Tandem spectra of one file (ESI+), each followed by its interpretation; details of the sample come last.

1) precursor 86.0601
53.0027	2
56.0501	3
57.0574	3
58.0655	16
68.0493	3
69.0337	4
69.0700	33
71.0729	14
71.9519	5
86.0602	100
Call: The ion is C4H8NO+. May be an in-source fragment. The spectrum may be mixed. Elutes at 367 s. Collision energy 32.

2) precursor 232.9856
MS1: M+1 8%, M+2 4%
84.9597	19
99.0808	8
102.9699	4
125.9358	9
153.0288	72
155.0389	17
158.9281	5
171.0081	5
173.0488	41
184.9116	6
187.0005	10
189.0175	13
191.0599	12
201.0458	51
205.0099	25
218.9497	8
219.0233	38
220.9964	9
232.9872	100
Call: Precursor loses SO3 to 153.0288. Elutes at 368 s. Collision energy 32.

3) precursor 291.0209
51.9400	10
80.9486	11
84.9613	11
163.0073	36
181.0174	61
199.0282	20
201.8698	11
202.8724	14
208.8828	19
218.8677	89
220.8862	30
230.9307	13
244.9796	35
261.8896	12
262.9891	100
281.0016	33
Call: Reads as metal adduct ion. A better scan would help confirm this. Elutes at 368 s. Collision energy 32.

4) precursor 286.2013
84.9598	14
99.0440	100 = C5H7O2+
197.1171	19 = C11H17O3+ (loss of C4H11NO)
202.8734	12
257.8783	11
286.2000	81 = C15H28NO4+ (precursor)
Call: Tentative composition C15H28NO4+. Elutes at 368 s. Collision energy 32.

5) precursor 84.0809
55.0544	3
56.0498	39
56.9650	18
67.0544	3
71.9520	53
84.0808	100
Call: The ion is C5H10N+. The spectrum may be mixed. Elutes at 368 s. Collision energy 32.

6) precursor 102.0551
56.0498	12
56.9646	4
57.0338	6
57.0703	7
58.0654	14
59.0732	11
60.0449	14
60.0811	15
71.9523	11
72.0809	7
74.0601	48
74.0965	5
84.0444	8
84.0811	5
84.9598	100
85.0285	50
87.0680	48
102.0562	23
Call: Likely formula C4H7NO2 ([M+H]+, ion C4H8NO2+). The spectrum may be mixed. Elutes at 368 s. Collision energy 32.

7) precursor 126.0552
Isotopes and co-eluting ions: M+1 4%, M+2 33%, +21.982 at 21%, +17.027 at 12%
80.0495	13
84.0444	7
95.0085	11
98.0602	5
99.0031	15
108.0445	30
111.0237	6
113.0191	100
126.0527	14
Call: Tentative composition C6H8NO2+. Some main peaks are unassigned, so the spectrum may be mixed. Elutes at 368 s. Collision energy 32.

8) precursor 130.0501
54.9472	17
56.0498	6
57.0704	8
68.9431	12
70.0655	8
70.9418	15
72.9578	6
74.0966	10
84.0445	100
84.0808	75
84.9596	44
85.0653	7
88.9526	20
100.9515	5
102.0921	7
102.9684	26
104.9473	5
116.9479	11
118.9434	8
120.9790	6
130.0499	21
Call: Likely glutamic acid, NC(CCC(=O)O)C(=O)O (C5H9NO4, [M+H-H2O]+). The spectrum may be mixed. Elutes at 368 s. Collision energy 32.

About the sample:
Organism: Homo sapiens
MS platform: Thermo Q Exactive HF-X Orbitrap
Study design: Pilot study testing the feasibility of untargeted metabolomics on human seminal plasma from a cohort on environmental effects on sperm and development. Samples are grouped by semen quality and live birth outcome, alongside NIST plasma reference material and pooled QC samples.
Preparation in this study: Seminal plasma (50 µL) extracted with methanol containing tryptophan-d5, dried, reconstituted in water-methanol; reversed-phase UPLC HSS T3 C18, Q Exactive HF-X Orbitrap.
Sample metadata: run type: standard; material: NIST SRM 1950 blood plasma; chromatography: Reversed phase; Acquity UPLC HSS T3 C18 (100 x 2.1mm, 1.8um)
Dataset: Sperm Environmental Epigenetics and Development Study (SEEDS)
